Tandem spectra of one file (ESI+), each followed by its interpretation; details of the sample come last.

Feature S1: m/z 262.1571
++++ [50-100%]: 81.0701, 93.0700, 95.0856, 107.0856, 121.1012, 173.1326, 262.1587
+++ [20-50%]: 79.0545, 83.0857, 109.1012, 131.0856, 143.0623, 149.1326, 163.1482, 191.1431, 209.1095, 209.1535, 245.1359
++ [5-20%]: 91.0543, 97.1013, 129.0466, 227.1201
Precursor loses H2O + NH3 to 227.1201. By mass alone: 173.1326 C13H17+, 149.1326 C11H17+, 131.0856 C10H11+, 121.1012 C9H13+, 109.1012 C8H13+, 107.0856 C8H11+, 97.1013 C7H13+, 95.0856 C7H11+, 93.0700 C7H9+, 91.0543 C7H7+, 83.0857 C6H11+, 81.0701 C6H9+, 79.0545 C6H7+. Observed at 6.9 min.

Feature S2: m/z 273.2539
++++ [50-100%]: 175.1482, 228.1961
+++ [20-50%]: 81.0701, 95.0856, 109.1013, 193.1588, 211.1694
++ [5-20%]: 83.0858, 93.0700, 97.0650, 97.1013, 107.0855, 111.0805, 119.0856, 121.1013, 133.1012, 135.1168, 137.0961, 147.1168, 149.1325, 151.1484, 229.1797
Ranked ion formulas (unconfirmed): C15H33N2O2+, score 0.16. Precursor loses C2H7N to 228.1961. By mass alone: 151.1484 C11H19+, 109.1013 C8H13+, 97.1013 C7H13+, 95.0856 C7H11+, 83.0858 C6H11+, 81.0701 C6H9+. Observed at 8.2 min.

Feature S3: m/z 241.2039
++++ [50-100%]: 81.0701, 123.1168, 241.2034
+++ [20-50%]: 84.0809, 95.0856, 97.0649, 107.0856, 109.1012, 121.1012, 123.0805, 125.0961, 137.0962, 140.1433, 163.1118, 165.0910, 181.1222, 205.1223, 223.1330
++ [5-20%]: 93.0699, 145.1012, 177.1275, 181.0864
By mass alone: 140.1433 C9H18N+, 84.0809 C5H10N+. Observed at 6.0 min.

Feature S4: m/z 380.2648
++++ [50-100%]: 115.0754 [C6H11O2+]
+++ [20-50%]: 97.0649 [C6H9O+]
++ [5-20%]: 281.1901, 299.1646, 317.1754, 327.1590, 345.1702, 363.1809
+ [0-5%]: 87.0807, 173.0967, 173.1175, 253.1593, 257.1543, 271.1693, 281.1544, 285.1496, 299.1287, 303.1585, 317.1384, 345.1325, 362.1612, 363.1428
Best ion formula, uncertain: C18H38NO7+. Observed at 6.7 min.

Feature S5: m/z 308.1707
++++ [50-100%]: 157.0497 [C7H9O4+]
+++ [20-50%]: 203.0914 [C9H15O5+]
++ [5-20%]: 133.0496 [C5H9O4+], 273.1484, 290.1788, 291.1600
+ [0-5%]: 81.0701, 107.0857, 117.0549, 119.0859, 121.0648, 121.1012, 129.0183 [C5H5O4+], 139.0753, 160.0760, 199.0966 [C10H15O4+], 248.1295, 259.1184 [C12H19O6+ (loss of CH7NO)], 262.1500, 277.1277 [C12H21O7+ (loss of CH5N)], 290.1433, 291.1240
C13H26NO7+; most likely C13H22O7 as [M+NH4]+. No structure assigned. Observed at 6.9 min.

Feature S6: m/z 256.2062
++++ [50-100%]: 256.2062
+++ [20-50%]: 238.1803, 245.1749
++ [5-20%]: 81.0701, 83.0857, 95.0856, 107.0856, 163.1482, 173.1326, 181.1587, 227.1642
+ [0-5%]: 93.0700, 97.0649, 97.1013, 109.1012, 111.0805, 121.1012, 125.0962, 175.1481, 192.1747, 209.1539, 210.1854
By mass alone: 173.1326 C13H17+, 163.1482 C12H19+, 121.1012 C9H13+, 109.1012 C8H13+, 107.0856 C8H11+, 97.1013 C7H13+, 95.0856 C7H11+, 93.0700 C7H9+, 83.0857 C6H11+, 81.0701 C6H9+. Observed at 7.1 min.

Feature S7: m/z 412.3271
++++ [50-100%]: 117.0910 [C6H13O2+]
+++ [20-50%]: 175.1329 [C9H19O3+], 331.1544, 367.2688 [C18H39O7+ (loss of C2H7N)], 377.1594, 395.1694
++ [5-20%]: 99.0805 [C6H11O+], 115.0754 [C6H11O2+], 233.1749, 271.1331, 285.1488, 289.1434, 303.1592, 313.1436, 317.1387, 331.1906, 341.1713, 349.1645, 359.1488, 359.1865, 363.1439, 377.1981
C20H46NO7+; most likely C20H42O7 as [M+NH4]+. No structure assigned. Observed at 6.3 min.
Chance of each structure for C20H42O7 [M+NH4]+: 7% CCOCC(C)OCC(C)OCC(C)OCC(C)OCC(C)OCC(C)O; 5% CCOC(C)COC(C)COC(C)COC(C)COC(C)COC(C)CO; 88% none of these

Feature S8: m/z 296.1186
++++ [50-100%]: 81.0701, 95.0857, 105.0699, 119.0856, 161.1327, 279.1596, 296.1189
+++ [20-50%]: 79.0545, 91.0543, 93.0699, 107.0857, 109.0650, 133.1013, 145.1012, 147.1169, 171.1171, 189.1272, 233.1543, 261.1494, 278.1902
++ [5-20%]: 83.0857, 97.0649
By mass alone: 105.0699 C8H9+, 95.0857 C7H11+, 93.0699 C7H9+, 91.0543 C7H7+, 83.0857 C6H11+, 81.0701 C6H9+, 79.0545 C6H7+. Observed at 7.6 min.

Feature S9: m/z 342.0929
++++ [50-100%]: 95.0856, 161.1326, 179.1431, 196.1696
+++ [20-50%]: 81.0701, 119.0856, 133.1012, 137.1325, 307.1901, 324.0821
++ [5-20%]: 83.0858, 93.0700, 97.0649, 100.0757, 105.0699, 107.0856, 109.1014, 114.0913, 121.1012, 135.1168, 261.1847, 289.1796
Precursor loses H2O to 324.0821. By mass alone: 137.1325 C10H17+, 135.1168 C10H15+, 133.1012 C10H13+, 121.1012 C9H13+, 119.0856 C9H11+, 114.0913 C6H12NO+, 109.1014 C8H13+, 107.0856 C8H11+, 105.0699 C8H9+, 100.0757 C5H10NO+, 97.0649 C6H9O+, 95.0856 C7H11+, 93.0700 C7H9+, 83.0858 C6H11+, 81.0701 C6H9+. Observed at 8.0 min.

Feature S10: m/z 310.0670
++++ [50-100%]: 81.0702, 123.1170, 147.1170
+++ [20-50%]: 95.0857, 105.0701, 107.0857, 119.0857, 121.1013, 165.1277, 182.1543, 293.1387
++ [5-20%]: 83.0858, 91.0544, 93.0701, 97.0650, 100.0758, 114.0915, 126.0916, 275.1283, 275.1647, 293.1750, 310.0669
Ranked ion formulas (unconfirmed): C15H17ClNO2S+, score 0.72. The first would be C15H16ClNO2S as [M+H]+. If C15H17ClNO2S+: fragments: 147.1170 C11H15+, 126.0916 C7H12NO+, 123.1170 C9H15+, 121.1013 C9H13+, 119.0857 C9H11+, 114.0915 C6H12NO+, 107.0857 C8H11+, 105.0701 C8H9+, 100.0758 C5H10NO+, 97.0650 C6H9O+, 95.0857 C7H11+, 93.0701 C7H9+, 91.0544 C7H7+, 83.0858 C6H11+, 81.0702 C6H9+. Observed at 7.2 min.

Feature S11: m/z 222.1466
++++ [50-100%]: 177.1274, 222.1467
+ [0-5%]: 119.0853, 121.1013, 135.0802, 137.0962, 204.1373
Ion formula C11H21NNaO2+; adduct and structure open. Another ion of the same compound would help confirm this. Observed at 6.3 min.

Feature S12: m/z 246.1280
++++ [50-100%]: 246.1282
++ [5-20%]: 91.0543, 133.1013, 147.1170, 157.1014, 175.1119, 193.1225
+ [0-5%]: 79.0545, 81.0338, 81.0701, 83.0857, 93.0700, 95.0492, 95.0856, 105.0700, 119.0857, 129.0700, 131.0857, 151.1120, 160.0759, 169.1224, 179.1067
By mass alone: 169.1224 C10H17O2+, 151.1120 C10H15O+, 95.0856 C7H11+, 95.0492 C6H7O+, 93.0700 C7H9+, 83.0857 C6H11+, 81.0701 C6H9+, 81.0338 C5H5O+, 79.0545 C6H7+. Observed at 7.4 min.

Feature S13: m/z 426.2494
++++ [50-100%]: 96.0809 [C6H10N+], 99.0442 [C5H7O2+], 408.2384 [C22H34NO6+ (loss of H2O)]
+++ [20-50%]: 345.1715, 373.1662, 391.1777
++ [5-20%]: 79.0546 [C6H7+], 94.0653 [C6H8N+], 95.0493 [C6H7O+], 95.0857 [C7H11+], 97.0649 [C6H9O+], 109.0649 [C7H9O+], 114.0913 [C6H12NO+], 119.0856 [C9H11+], 143.1066 [C8H15O2+], 184.0970 [C9H14NO3+], 231.1387 [C15H19O2+], 277.1442 [C16H21O4+], 299.1652 [C19H23O3+], 327.1609, 363.1829, 409.1881
Best ion formula, uncertain: C22H36NO7+. A better scan would help confirm this. Observed at 6.1 min.

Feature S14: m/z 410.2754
++++ [50-100%]: 102.0550 [C4H8NO2+], 117.0911 [C6H13O2+]
+++ [20-50%]: 175.1332 [C9H19O3+], 329.1753, 357.1698, 375.1807, 393.1960
++ [5-20%]: 115.0756 [C6H11O2+], 142.0864 [C7H12NO2+], 233.1748 [C12H25O4+], 269.1532, 283.1700, 311.1643, 315.1593, 329.1381, 347.1486, 347.1859, 357.1324, 367.2692 [C18H39O7+ (loss of HNCO)], 375.1426, 393.1454, 410.2800 [precursor]
Best ion formula, uncertain: C19H40NO8+. Observed at 6.6 min.

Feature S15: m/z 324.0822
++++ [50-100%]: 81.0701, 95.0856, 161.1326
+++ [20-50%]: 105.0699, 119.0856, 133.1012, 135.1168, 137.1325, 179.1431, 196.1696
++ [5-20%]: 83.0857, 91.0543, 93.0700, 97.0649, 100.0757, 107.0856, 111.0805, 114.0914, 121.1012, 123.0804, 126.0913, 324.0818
Ranked ion formulas (unconfirmed): C16H19ClNO2S+, score 0.88. The first would be C16H18ClNO2S as [M+H]+. If C16H19ClNO2S+: main product ions: 161.1326 C12H17+, 137.1325 C10H17+, 135.1168 C10H15+, 133.1012 C10H13+, 126.0913 C7H12NO+, 123.0804 C8H11O+, 121.1012 C9H13+, 119.0856 C9H11+, 114.0914 C6H12NO+, 111.0805 C7H11O+, 107.0856 C8H11+, 105.0699 C8H9+, 100.0757 C5H10NO+, 97.0649 C6H9O+, 95.0856 C7H11+, 93.0700 C7H9+, 91.0543 C7H7+, 83.0857 C6H11+, 81.0701 C6H9+. Observed at 8.0 min.

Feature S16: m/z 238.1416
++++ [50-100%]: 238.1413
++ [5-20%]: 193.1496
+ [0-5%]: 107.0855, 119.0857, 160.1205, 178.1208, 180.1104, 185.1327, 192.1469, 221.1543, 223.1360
Ion formula C11H21NNaO3+; adduct and structure open. Another ion of the same compound would help confirm this. Observed at 6.9 min.

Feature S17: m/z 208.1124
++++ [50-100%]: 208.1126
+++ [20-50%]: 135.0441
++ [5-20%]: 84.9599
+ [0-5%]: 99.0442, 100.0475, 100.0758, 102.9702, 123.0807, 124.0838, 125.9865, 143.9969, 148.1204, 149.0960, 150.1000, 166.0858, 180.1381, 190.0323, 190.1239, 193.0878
By mass alone: 100.0758 C5H10NO+. Observed at 6.2 min.

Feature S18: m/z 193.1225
++++ [50-100%]: 135.0805 [C9H11O+ (loss of C3H6O)]
+++ [20-50%]: 85.0650 [C5H9O+], 107.0856 [C8H11+ (loss of C4H6O2)], 109.0649 [C7H9O+ (loss of C5H8O)], 119.0493 [C8H7O+ (loss of C4H10O)], 120.0526, 147.1169 [C11H15+ (loss of CH2O2)], 151.1118 [C10H15O+ (loss of C2H2O)], 175.1119 [C12H15O+ (loss of H2O)], 193.1220 [precursor]
++ [5-20%]: 81.0702 [C6H9+], 91.0543 [C7H7+], 105.0336 [C7H5O+ (loss of C5H12O)], 105.0700 [C8H9+ (loss of C4H8O2)], 119.0856 [C9H11+ (loss of C3H6O2)], 123.0807 [C8H11O+ (loss of C4H6O)], 123.1170 [C9H15+ (loss of C3H2O2)], 133.0648 [C9H9O+ (loss of C3H8O)], 133.1012 [C10H13+ (loss of C2H4O2)], 147.0804 [C10H11O+ (loss of C2H6O)], 157.1012 [C12H13+ (loss of 2 H2O)], 175.0756
C12H17O2+; most likely C12H16O2 as [M+H]+. No structure assigned. Observed at 6.4 min.

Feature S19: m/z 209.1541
++++ [50-100%]: 163.0578, 209.1537 [precursor]
+++ [20-50%]: 93.0700 [C7H9+], 107.0856 [C8H11+], 121.1013 [C9H13+ (loss of C4H8O2)], 149.0422, 149.0963 [C10H13O+ (loss of C3H8O)], 149.1327 [C11H17+ (loss of C2H4O2)], 176.0656
++ [5-20%]: 131.0857 [C10H11+ (loss of C3H10O2)], 133.1013 [C10H13+ (loss of C3H8O2)], 135.0806 [C9H11O+ (loss of C4H10O)], 158.1092 [C12H14+•], 162.0500, 165.0913 [C10H13O2+ (loss of C3H8)], 167.0527, 173.1327 [C13H17+ (loss of 2 H2O)], 180.1147 [C11H16O2+•], 181.1588 [C12H21O+ (loss of CO)], 191.0894, 191.1431 [C13H19O+ (loss of H2O)], 192.0970
C13H21O2+; most likely C13H20O2 as [M+H]+. No structure assigned. Observed at 7.5 min.

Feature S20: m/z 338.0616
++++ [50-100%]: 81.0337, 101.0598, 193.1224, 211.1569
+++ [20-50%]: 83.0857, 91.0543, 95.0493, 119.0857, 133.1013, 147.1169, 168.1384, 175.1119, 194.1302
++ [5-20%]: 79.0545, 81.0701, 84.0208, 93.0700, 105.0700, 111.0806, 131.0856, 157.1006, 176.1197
By mass alone: 133.1013 C10H13+, 131.0856 C10H11+, 119.0857 C9H11+, 111.0806 C7H11O+, 105.0700 C8H9+, 101.0598 C5H9O2+, 95.0493 C6H7O+, 93.0700 C7H9+, 91.0543 C7H7+, 83.0857 C6H11+, 81.0701 C6H9+, 81.0337 C5H5O+, 79.0545 C6H7+. Observed at 8.0 min.

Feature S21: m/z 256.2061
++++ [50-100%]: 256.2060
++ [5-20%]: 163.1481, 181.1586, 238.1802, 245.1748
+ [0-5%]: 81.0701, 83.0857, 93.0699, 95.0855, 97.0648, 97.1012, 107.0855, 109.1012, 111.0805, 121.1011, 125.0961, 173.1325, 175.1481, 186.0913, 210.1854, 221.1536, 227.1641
By mass alone: 173.1325 C13H17+, 163.1481 C12H19+, 121.1011 C9H13+, 109.1012 C8H13+, 107.0855 C8H11+, 97.1012 C7H13+, 95.0855 C7H11+, 93.0699 C7H9+, 83.0857 C6H11+, 81.0701 C6H9+. Observed at 7.9 min.

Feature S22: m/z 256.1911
++++ [50-100%]: 163.1481 [C12H19+ (loss of C2H7NO3)], 238.1802 [C14H24NO2+ (loss of H2O)], 245.1748
+++ [20-50%]: 81.0700 [C6H9+], 173.1324 [C13H17+ (loss of CH9NO3)], 181.1586 [C12H21O+ (loss of C2H5NO2)], 224.1646 [C13H22NO2+ (loss of CH4O)]
++ [5-20%]: 83.0857 [C6H11+], 93.0699 [C7H9+], 95.0855 [C7H11+], 97.0648 [C6H9O+], 97.1012 [C7H13+], 107.0855 [C8H11+], 109.1012 [C8H13+], 111.0804 [C7H11O+], 121.1011 [C9H13+], 125.0961 [C8H13O+], 175.1482 [C13H19+ (loss of CH7NO3)], 186.1277 [C13H16N+ (loss of CH10O3)], 206.1539 [C13H20NO+ (loss of CH6O2)], 210.1852 [C13H24NO+ (loss of CH2O2)], 227.1641 [C13H23O3+ (loss of CH3N)]
Ion formula C14H26NO3+; adduct and structure open. Observed at 8.0 min.

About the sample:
Source given for the study: environmental samples
Mass spectrometer: Q Exactive
Preparation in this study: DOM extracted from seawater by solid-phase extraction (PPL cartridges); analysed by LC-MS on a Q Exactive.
Sample metadata: method: Q Exactive LC-MS; setting: coral reef; material: coral reef seawater dissolved organic matter; extract: solid-phase extraction (PPL)
Study: DOM - Curacao Coral Reef
Repository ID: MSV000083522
